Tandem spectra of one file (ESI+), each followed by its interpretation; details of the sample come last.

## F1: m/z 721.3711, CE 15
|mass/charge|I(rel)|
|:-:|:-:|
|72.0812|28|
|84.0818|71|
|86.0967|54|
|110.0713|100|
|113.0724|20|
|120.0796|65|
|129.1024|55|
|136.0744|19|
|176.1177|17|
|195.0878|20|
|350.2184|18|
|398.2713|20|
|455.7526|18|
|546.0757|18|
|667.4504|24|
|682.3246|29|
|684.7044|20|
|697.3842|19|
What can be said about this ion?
No annotation. The spectrum may be mixed. Retention 6.4 min.

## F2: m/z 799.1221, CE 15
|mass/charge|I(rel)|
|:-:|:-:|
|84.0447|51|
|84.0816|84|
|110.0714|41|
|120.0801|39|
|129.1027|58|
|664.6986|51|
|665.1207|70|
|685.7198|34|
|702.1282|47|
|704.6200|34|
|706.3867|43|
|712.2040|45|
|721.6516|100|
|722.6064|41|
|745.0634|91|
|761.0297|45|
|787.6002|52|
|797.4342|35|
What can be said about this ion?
Unassigned. The spectrum may be mixed. Retention 6.9 min.

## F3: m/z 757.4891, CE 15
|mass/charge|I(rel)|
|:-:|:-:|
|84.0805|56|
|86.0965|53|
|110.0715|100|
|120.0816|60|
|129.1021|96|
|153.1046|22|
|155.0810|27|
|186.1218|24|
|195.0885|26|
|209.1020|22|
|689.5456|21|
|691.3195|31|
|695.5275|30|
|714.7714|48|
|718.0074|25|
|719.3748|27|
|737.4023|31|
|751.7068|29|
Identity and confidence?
Unknown. The spectrum may be mixed. Retention 6.4 min.

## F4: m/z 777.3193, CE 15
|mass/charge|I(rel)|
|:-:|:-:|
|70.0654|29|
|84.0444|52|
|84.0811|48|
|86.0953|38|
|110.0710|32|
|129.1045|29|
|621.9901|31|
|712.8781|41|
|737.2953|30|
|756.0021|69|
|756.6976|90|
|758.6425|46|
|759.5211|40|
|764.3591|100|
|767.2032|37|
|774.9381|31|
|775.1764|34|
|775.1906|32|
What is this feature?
Unassigned. The spectrum may be mixed. Retention 6.7 min.

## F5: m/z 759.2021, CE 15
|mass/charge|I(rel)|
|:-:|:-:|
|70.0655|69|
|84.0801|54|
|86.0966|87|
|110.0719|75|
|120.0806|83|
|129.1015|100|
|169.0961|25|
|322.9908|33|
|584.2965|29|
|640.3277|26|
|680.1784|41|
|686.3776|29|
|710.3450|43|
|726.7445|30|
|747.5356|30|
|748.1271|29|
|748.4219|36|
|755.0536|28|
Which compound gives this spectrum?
Unknown. The spectrum may be mixed. Retention 6.4 min.

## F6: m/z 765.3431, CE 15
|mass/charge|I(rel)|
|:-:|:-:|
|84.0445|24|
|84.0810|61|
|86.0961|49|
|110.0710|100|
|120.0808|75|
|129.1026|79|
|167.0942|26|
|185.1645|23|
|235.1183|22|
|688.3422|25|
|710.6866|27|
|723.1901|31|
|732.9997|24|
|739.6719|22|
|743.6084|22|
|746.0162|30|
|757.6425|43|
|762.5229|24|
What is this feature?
Unknown. The spectrum may be mixed. Retention 6.3 min.

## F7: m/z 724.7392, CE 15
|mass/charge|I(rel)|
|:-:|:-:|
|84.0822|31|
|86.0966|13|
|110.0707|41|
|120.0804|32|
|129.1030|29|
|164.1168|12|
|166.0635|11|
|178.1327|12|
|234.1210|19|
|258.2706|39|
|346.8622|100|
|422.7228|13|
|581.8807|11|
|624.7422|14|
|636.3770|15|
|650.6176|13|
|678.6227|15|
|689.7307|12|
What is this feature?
No confident match or formula. The spectrum may be mixed. Retention 6.4 min.

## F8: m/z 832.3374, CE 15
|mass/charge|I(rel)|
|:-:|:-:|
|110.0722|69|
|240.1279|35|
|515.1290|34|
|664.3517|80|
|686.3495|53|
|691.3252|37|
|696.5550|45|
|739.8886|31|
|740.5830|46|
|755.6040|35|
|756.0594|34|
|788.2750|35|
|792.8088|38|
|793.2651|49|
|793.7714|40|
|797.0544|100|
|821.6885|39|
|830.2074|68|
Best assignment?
Neutral losses: C2H8NO4P to 691.3252. The spectrum may be mixed. Retention 7.1 min.

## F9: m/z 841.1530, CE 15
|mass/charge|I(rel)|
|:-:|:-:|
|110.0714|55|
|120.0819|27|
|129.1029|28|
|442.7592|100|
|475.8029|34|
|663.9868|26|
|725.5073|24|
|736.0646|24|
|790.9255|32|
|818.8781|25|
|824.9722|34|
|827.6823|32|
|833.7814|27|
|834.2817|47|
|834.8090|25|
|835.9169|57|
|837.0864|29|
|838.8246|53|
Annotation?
Not annotated. The spectrum may be mixed. Retention 6.5 min.

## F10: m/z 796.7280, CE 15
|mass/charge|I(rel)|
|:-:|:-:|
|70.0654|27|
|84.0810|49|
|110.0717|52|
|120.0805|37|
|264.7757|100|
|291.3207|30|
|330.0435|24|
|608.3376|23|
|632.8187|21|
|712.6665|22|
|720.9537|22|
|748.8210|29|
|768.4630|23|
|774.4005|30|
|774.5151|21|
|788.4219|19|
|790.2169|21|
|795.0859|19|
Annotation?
Unknown. The spectrum may be mixed. Retention 6.5 min.

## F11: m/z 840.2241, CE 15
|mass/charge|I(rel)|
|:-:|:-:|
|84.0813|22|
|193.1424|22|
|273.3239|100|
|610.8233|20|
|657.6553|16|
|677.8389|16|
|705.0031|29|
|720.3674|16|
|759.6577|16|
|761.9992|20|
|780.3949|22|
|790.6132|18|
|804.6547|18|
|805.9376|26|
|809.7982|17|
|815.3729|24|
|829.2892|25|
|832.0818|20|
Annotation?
No confident match or formula. The spectrum may be mixed. Retention 7.0 min.

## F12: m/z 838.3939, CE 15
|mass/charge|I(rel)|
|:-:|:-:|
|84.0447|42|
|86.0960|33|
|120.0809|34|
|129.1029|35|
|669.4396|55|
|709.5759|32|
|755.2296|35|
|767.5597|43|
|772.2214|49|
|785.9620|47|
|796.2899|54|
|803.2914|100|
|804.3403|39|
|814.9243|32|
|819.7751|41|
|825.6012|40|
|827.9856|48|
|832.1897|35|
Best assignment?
Not annotated. The spectrum may be mixed. Retention 6.8 min.

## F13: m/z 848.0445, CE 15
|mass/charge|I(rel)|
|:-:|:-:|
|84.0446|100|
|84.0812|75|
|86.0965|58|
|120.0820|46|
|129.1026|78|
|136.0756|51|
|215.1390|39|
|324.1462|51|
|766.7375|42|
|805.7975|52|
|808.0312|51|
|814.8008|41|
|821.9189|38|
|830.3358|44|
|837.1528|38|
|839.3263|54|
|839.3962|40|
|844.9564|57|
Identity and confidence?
Not annotated. The spectrum may be mixed. Retention 6.6 min.

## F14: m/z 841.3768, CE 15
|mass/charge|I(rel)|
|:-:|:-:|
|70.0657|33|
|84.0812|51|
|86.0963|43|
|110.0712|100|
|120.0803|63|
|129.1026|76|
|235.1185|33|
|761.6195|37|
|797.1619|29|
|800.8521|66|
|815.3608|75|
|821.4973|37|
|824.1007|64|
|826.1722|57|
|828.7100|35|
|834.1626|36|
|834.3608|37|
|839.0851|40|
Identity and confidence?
Not annotated. The spectrum may be mixed. Retention 6.4 min.

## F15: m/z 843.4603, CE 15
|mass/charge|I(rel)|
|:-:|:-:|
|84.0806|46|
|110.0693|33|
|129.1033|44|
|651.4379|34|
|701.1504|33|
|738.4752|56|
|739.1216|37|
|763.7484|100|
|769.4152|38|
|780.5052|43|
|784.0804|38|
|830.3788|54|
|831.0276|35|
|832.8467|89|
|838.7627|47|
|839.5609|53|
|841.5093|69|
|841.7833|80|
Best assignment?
Not annotated. The spectrum may be mixed. Retention 6.9 min.

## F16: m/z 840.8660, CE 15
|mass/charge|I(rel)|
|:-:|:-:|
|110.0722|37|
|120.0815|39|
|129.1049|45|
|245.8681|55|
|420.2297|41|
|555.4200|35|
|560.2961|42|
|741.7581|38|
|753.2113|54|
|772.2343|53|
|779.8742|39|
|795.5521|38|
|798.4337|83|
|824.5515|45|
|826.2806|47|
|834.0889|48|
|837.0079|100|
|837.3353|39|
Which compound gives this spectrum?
No confident match or formula. The spectrum may be mixed. Retention 7.1 min.

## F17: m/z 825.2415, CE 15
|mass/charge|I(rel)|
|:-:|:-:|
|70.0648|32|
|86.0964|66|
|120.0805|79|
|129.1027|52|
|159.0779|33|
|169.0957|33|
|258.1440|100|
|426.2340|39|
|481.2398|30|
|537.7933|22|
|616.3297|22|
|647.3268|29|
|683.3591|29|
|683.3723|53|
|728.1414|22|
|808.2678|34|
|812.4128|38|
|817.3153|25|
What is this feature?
No confident match or formula. The spectrum may be mixed. Retention 6.6 min.

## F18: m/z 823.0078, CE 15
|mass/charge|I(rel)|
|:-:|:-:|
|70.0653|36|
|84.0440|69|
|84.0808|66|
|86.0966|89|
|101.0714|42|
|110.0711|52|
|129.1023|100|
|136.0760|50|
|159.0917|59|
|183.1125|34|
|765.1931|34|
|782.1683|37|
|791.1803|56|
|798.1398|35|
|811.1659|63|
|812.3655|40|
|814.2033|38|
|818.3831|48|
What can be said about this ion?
Not annotated. The spectrum may be mixed. Retention 6.7 min.

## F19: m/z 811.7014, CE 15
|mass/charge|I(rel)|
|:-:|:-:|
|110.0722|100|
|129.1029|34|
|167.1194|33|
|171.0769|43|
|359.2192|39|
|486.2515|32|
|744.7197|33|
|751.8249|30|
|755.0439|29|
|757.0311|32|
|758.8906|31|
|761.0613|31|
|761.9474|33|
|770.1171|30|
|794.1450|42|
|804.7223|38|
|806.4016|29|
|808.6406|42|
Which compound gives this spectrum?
Unknown. The spectrum may be mixed. Retention 6.5 min.

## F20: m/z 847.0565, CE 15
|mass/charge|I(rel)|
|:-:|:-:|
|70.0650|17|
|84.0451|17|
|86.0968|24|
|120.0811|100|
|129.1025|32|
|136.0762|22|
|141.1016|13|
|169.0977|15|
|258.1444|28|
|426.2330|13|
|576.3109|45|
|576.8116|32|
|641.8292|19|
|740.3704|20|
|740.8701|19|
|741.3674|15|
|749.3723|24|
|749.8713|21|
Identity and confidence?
No confident match or formula. The spectrum may be mixed. Retention 6.5 min.

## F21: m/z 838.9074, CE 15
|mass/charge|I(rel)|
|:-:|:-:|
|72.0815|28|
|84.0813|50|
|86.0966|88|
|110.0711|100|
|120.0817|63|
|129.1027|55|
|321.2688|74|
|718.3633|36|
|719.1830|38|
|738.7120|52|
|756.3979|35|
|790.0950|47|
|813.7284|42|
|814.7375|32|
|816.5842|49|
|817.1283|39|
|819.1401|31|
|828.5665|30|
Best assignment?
No annotation. The spectrum may be mixed. Retention 6.4 min.

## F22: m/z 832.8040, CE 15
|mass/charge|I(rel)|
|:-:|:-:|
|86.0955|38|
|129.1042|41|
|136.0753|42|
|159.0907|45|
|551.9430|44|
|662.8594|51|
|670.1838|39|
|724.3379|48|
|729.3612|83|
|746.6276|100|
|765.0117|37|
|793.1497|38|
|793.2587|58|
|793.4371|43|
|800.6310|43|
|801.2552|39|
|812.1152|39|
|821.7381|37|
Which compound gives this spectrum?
Not annotated. The spectrum may be mixed. Retention 6.9 min.

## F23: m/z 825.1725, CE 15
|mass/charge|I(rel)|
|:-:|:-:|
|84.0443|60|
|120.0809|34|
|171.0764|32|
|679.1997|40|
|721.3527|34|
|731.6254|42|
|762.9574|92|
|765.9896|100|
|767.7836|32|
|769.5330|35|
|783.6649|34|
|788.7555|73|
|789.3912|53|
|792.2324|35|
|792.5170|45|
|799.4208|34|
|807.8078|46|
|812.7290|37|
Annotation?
No annotation. The spectrum may be mixed. Retention 7.1 min.

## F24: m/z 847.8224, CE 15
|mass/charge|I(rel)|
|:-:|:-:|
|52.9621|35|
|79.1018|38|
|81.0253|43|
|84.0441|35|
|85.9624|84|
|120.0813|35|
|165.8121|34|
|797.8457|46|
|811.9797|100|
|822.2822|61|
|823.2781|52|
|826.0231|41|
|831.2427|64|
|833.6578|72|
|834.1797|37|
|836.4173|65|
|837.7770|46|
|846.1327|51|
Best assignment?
No annotation. The spectrum may be mixed. Retention 7.0 min.

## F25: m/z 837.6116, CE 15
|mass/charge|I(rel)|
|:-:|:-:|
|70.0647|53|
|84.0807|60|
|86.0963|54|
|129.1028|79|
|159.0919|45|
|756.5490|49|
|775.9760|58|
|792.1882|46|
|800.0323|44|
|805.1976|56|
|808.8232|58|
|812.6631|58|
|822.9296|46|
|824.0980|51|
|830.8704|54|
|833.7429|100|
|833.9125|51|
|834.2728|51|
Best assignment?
No annotation. The spectrum may be mixed. Retention 6.7 min.

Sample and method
Mass spectrometer: Waters SYNAPT G2-S
